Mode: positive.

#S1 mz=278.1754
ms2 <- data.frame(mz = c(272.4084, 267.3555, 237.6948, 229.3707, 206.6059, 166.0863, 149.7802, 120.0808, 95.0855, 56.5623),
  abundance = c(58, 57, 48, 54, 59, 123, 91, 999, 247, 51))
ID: [M+H]+ of C16H23NO3; probably Phe-C7:0, CCCCCCC(=O)NC(Cc1ccccc1)C(=O)O or a near isomer. Confidence 0.72. Retention time: 499 s.
Assigned peaks: 166.0863 = C9H12NO2+; 120.0808 = C8H10N+; 95.0855 = C7H11+
Ranked candidates for C16H23NO3 [M+H]+: Phe-C7:0, CCCCCCC(=O)NC(Cc1ccccc1)C(=O)O, p=0.34; other, p=0.66

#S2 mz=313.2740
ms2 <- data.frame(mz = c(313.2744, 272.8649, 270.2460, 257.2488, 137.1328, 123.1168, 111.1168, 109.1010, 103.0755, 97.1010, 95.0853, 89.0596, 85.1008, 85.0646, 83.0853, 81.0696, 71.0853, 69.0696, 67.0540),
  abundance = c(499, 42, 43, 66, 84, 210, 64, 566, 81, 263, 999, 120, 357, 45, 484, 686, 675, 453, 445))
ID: Tentatively the lipid MG 16:0 (C19H38O4, [M+H-H2O]+). Confidence 0.65. Retention time: 533 s.
Assigned peaks: 313.2744 = precursor; 137.1328 = C10H17+; 123.1168 = C9H15+; 111.1168 = C8H15+; 109.1010 = C8H13+; 103.0755 = C5H11O2+; 97.1010 = C7H13+; 95.0853 = C7H11+; 85.1008 = C6H13+; 85.0646 = C5H9O+; 83.0853 = C6H11+; 81.0696 = C6H9+; 71.0853 = C5H11+; 69.0696 = C5H9+; 67.0540 = C5H7+

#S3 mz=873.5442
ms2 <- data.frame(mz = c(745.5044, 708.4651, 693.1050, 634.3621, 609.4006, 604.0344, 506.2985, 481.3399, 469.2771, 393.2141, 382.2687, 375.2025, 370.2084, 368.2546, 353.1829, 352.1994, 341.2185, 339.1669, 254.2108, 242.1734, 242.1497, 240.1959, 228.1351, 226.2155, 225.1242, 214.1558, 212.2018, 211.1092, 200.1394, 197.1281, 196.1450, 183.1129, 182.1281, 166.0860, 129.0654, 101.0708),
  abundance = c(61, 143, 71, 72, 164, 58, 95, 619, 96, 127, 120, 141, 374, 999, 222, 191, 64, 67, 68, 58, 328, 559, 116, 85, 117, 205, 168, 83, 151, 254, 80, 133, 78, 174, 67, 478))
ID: [M+H]+ of C44H72N8O10; a weak lead is CCCCCCCC(=O)NC(C(=O)NC(CCC(N)=O)C(=O)NC(C(=O)NC(CCC(N)=O)C(=O)NC(C(=O)NC(Cc1ccccc1)C(=O)O)C(C)C)C(C)CC)C(C)CC or something close to it. Confidence 0.52. Retention time: 545 s.
Assigned peaks: 745.5044 = C36H69N6O10+; 481.3399 = C26H41N8O+; 469.2771 = C21H37N6O6+; 382.2687 = C20H36N3O4+; 370.2084 = C16H28N5O5+; 353.1829 = C17H21N8O+; 254.2108 = C15H28NO2+; 242.1497 = C11H20N3O3+; 240.1959 = C14H26NO2+; 226.2155 = C14H28NO+; 200.1394 = C9H18N3O2+; 197.1281 = C10H17N2O2+; 196.1450 = C10H18N3O+; 183.1129 = C9H15N2O2+; 182.1281 = C9H16N3O+; 166.0860 = C9H12NO2+; 129.0654 = C5H9N2O2+; 101.0708 = C4H9N2O+
Ranked candidates for C44H72N8O10 [M+H]+: CCCCCCCC(=O)NC(C(=O)NC(CCC(N)=O)C(=O)NC(C(=O)NC(CCC(N)=O)C(=O)NC(C(=O)NC(Cc1ccccc1)C(=O)O)C(C)C)C(C)CC)C(C)CC, p=0.12; other, p=0.88

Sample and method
Source: Amycolatopsis japonicum
Mass spectrometer: Orbitrap ID-X
Preparation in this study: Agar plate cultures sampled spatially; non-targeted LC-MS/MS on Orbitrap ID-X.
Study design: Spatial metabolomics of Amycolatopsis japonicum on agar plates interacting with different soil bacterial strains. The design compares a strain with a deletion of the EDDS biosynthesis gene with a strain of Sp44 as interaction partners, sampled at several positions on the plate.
Setting: agar plate
Genotype: EDDS gene deletion mutant
Project: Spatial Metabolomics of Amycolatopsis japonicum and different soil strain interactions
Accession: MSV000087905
